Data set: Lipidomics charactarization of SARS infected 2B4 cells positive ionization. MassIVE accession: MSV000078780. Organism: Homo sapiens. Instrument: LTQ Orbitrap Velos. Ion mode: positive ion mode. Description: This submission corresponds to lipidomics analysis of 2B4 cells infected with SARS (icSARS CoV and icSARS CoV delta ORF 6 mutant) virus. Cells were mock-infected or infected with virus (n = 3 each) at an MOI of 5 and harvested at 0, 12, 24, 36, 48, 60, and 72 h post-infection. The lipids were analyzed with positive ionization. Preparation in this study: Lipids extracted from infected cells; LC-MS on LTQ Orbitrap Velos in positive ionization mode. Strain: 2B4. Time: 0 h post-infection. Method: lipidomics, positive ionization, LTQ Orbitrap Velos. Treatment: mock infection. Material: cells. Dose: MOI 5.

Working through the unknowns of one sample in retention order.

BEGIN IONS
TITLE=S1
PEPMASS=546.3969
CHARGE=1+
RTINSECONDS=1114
104.1062 9
121.0638 33 C8H9O+
131.0691 4
133.0848 100
135.0792 2
147.0793 12 C10H11O+
149.0949 6 C10H13O+
163.1103 5 C11H15O+
165.0896 47 C10H13O2+
177.1106 21
184.0718 20 C9H12O4+•
191.1053 4 C12H15O2+
193.1208 2
209.1155 21 C12H17O3+
211.1322 2
221.1363 3
247.2034 41 C17H27O+
271.1519 2
273.2189 4
291.2295 77 C19H31O2+
315.1771 3
333.2363 7
334.2397 6
335.2555 5
359.2021 3
403.2288 10 C20H35O8+ (C9H21N lost)
486.2669 3
487.2656 10
END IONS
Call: [M+NH4]+ of C29H52O8; a weak lead is CCCCCCCCCc1ccc(OCCOCCOCCOCCOCCOCCOCCO)cc1 or something close to it. Estimated probability 0.51.
Structure candidates for C29H52O8 [M+NH4]+, most likely first: 11% CCCCCCCCCc1ccc(OCCOCCOCCOCCOCCOCCOCCO)cc1; 11% CCCCCCC(C)(C)c1ccc(OCCOCCOCCOCCOCCOCCOCCO)cc1; 78% other

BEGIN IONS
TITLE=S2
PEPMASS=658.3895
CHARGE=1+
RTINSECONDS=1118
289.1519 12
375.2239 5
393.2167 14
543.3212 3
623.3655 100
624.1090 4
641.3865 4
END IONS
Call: Ion formula C37H56NO9+; adduct and structure open. A better scan would help confirm this. Much of the strong signal is not assigned to this ion.

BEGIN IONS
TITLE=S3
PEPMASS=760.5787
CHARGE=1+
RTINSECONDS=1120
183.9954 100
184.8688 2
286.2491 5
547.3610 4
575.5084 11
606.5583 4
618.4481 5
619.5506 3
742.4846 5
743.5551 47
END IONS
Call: Ion formula probably C42H83NO8P+. A better scan would help confirm this.

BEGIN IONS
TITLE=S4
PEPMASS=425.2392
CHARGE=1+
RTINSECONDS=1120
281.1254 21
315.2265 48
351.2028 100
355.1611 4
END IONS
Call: Tentative formulas, best first: C25H33N2O4+ (score 0.39, explains 95%).

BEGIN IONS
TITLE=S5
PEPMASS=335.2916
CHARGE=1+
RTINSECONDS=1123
95.0849 26 C7H11+
97.1005 4 C7H13+
107.0847 2 C8H11+
109.1003 20 C8H13+
119.0846 2 C9H11+
121.1002 5 C9H13+
123.1159 20 C9H15+
133.1000 2 C10H13+
135.1158 4 C10H15+
137.1313 9 C10H17+ (C12H22O2 lost)
141.1262 6 C9H17O+ (C13H22O lost)
147.1158 2 C11H15+ (C11H24O2 lost)
149.1315 3 C11H17+ (C11H22O2 lost)
151.1469 4 C11H19+ (C11H20O2 lost)
161.1313 6 C12H17+ (C10H22O2 lost)
163.1468 2 C12H19+ (C10H20O2 lost)
165.1625 3 C12H21+ (C10H18O2 lost)
173.1311 3 C13H17+ (C9H22O2 lost)
179.1418 4 C12H19O+ (C10H20O lost)
179.1778 2 C13H23+ (C9H16O2 lost)
187.1466 2
223.1672 2 C14H23O2+ (C8H16 lost)
237.1828 2 C15H25O2+ (C7H14 lost)
251.1984 3 C16H27O2+ (C6H12 lost)
286.2993 2
299.2708 4 C22H35+ (2 H2O lost)
317.2815 17 C22H37O+ (H2O lost)
335.2918 100 precursor
END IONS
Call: Ion C22H39O2+, likely [M+H]+ of C22H38O2; structure open. Class: Fatty Acyls. Estimated probability 0.85.

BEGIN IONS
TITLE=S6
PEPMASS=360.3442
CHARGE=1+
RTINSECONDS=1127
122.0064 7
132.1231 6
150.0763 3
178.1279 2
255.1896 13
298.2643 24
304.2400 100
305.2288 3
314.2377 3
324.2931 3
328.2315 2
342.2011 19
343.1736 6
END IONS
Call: Ion formula probably C21H46NO3+.

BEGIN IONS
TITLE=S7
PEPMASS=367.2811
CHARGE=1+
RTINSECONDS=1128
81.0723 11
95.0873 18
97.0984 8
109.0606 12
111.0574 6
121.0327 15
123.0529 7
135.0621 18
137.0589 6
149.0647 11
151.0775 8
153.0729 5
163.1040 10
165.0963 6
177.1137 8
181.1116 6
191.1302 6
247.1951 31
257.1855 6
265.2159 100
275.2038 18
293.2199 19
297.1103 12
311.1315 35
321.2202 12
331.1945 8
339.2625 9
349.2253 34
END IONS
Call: Ion formula probably C22H39O4+.

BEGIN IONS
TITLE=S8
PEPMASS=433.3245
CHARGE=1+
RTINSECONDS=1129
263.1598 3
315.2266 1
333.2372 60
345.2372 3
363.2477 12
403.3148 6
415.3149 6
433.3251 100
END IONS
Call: Tentative formulas, best first: C22H45N2O6+ (score 0.47, explains 92%); C25H46NaO4+ (score 0.21, explains 100%). Precursor loses CH2O to 403.3148.

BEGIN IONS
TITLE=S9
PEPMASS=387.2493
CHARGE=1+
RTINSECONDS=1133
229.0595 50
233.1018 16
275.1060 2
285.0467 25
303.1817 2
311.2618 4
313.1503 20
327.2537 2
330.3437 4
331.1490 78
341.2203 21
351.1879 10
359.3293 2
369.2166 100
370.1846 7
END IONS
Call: Ion formula probably C24H35O4+. A better scan would help confirm this. Much of the strong signal is not assigned to this ion.

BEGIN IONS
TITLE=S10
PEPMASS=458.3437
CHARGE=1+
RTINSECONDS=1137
104.0702 3
121.0638 31 C8H9O+
122.0803 8
133.0849 39
156.1370 6 C9H18NO+
165.0895 39 C10H13O2+
171.1003 12 C9H15O3+
177.1102 9
184.0716 5
187.0947 5 C9H15O4+
199.1313 100 C11H19O3+
209.1153 16 C12H17O3+
215.1267 4 C11H19O4+
227.1268 4
247.2037 14 C17H27O+
269.1158 4
270.2763 17 C17H36NO+ (C8H12O5 lost)
271.1515 4 C14H23O5+ (C11H25NO lost)
288.2868 18 C17H38NO2+ (C8H10O4 lost)
291.2295 20
298.3078 33 C19H40NO+ (C6H8O5 lost)
304.2817 6 C17H38NO3+ (C8H10O3 lost)
311.1243 13
315.1772 39 C16H27O6+ (C9H21N lost)
329.1351 16
385.1975 11
398.2642 4
402.2251 6
END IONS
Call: Ion formula probably C25H48NO6+. Estimated probability 0.53.

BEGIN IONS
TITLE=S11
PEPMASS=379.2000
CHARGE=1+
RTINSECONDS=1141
219.1727 7 C15H23O+ (C5H10ClNaO2 lost)
233.1491 2
315.2268 26 C19H32NaO2+ (CHClO lost)
323.1818 2
343.2217 63 C20H32NaO3+ (HCl lost)
351.2031 21 C19H33ClNaO2+ (CO lost)
379.1978 100 precursor
END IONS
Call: Ion formula probably C20H33ClNaO3+. Estimated probability 0.57.

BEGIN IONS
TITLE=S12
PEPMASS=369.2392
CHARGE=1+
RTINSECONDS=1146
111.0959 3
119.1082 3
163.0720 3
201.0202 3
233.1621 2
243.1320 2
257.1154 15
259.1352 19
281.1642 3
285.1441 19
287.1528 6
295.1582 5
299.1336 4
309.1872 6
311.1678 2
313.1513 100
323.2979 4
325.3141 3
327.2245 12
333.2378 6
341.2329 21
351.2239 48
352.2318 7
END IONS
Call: Ion formula C24H33O3+; adduct and structure open. A better scan would help confirm this. Much of the strong signal is not assigned to this ion.

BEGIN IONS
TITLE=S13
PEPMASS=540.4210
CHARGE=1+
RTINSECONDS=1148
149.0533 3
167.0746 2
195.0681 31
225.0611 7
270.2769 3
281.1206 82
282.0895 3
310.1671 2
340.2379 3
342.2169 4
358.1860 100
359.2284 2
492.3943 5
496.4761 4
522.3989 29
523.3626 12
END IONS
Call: Ion formula probably C31H58NO6+. A better scan would help confirm this.

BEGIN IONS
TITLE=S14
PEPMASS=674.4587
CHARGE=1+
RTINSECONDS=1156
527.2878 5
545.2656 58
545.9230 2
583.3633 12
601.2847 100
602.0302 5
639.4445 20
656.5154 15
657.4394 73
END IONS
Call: Ion formula probably C39H64NO8+. A better scan would help confirm this. Much of the strong signal is not assigned to this ion.

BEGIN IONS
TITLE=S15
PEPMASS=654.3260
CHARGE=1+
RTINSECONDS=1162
184.0723 6 C5H15NO4P+
219.0995 10 C13H15O3+
219.1744 4
259.1670 3
275.1614 7 C17H23O3+
393.0835 5 C15H23O8P2+
469.1110 3
525.1753 31 C25H35O8P2+ (C8H19N lost)
581.2375 100 C29H43O8P2+ (C4H11N lost)
597.3391 5
637.3000 28 C33H51O8P2+ (NH3 lost)
END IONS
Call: Ion formula probably C33H54NO8P2+. Estimated probability 0.58.
Structure candidates for C33H50O8P2 [M+NH4]+, most likely first: 33% CC(C)(C)c1ccc(OP2(=O)OCC3(CO2)COP(=O)(Oc2ccc(C(C)(C)C)cc2C(C)(C)C)OC3)c(C(C)(C)C)c1; 67% other

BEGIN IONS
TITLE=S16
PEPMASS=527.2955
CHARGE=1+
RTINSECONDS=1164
104.0699 2
107.0484 2
149.0586 17 C9H9O2+
159.0793 4
163.1105 100 C11H15O+
205.1207 5 C13H17O2+
211.0948 3
365.1931 10 C20H29O6+ (C11H14O lost)
470.1173 4
471.2346 3
527.2966 13 precursor
END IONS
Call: Ion C31H43O7+, likely [M+H]+ of C31H42O7; structure open. Estimated probability 0.85.
Structure candidates, most likely first: 17% CC(C)(C)c1cc(CCC(=O)OCC2(COC(=O)CCc3ccc(O)c(C(C)(C)C)c3)COC2)ccc1O as [M+H]+ (in silico); 10% CC(C)(C)c1cc(CCC(=O)OCC(CO)(CO)COC(=O)CCc2ccc(O)c(C(C)(C)C)c2)ccc1O as [M+H-H2O]+; 73% other

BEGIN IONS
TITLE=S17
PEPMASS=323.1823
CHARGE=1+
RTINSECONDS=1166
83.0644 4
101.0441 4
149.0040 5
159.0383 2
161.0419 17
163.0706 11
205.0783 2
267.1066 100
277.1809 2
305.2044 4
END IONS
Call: Ion formula probably C18H27O5+. A better scan would help confirm this. Much of the strong signal is not assigned to this ion.

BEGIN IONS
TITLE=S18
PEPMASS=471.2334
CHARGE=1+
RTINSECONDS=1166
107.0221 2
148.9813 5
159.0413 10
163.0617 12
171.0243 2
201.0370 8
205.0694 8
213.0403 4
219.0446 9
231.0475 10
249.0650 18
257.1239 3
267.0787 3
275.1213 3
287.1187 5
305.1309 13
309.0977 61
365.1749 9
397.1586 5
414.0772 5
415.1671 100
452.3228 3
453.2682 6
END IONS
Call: Ion formula C27H35O7+; adduct and structure open. A better scan would help confirm this.

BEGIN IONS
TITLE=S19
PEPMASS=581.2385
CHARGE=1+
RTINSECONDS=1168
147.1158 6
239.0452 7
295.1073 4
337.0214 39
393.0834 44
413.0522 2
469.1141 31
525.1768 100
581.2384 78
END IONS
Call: Precursor loses C4H8 to 525.1768. Small ions: 147.1158 C11H15+.
